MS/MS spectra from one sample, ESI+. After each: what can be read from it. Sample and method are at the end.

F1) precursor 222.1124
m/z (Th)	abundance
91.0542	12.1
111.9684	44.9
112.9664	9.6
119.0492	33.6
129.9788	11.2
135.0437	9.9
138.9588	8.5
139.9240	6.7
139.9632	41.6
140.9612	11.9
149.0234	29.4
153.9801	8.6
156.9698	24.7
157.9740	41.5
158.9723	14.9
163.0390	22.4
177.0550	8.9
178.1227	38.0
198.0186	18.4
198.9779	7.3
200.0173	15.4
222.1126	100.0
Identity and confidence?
Tentative composition C12H16NO3+. RT 3.1 min.

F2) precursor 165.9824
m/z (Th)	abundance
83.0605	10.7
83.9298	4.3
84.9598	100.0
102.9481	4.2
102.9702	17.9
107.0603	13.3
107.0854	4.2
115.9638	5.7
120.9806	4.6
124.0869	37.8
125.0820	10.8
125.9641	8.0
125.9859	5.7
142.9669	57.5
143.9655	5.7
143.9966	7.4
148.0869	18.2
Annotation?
Reads as inorganic or metal-containing ion. RT 3.0 min.

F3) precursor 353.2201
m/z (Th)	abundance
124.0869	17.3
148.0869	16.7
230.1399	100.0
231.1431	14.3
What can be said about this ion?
Reads as magnesium adduct ion (MgC13H35N3O4S+). This scan alone may not settle the call. RT 3.1 min.

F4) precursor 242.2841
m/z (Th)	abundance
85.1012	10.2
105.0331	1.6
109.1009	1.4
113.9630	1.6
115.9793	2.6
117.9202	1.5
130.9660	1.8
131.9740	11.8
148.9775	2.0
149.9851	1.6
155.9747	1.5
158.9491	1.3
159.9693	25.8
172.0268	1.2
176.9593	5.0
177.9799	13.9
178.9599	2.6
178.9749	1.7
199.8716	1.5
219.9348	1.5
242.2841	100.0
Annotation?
Tentative composition C16H36N+. RT 3.1 min.

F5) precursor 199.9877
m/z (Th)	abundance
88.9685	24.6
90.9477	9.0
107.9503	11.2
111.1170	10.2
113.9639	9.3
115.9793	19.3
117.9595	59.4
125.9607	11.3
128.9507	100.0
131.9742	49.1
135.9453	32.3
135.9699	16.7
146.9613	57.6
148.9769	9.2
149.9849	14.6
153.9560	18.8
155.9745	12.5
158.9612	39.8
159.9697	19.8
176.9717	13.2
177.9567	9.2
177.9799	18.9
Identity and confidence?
Reads as inorganic or metal-containing ion. RT 3.1 min.

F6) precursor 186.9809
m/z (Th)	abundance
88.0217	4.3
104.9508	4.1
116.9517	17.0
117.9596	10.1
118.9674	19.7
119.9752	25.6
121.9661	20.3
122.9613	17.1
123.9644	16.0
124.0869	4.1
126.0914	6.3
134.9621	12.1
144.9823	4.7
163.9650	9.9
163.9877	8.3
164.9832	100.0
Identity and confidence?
Reads as inorganic or metal-containing ion. RT 3.0 min.

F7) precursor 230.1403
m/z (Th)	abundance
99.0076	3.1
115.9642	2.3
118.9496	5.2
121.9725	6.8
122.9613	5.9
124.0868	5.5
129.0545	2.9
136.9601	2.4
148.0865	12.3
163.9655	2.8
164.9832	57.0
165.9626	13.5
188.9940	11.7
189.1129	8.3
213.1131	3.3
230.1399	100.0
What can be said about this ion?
The ion is C12H16N5+. This scan alone may not settle the call. RT 3.1 min.

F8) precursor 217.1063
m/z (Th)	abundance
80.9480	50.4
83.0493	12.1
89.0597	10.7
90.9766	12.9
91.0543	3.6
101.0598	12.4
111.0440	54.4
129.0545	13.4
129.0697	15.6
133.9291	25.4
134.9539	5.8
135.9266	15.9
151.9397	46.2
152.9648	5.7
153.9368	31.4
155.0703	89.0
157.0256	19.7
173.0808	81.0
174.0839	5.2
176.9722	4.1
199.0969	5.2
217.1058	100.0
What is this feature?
Tentative composition C9H14N4NaO+. This scan alone may not settle the call. RT 3.0 min.

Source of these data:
Mass spectrometer: Q Exactive
Run type: blank
Project: ONR RatStudy
Tags: Sleep Deprivation
MassIVE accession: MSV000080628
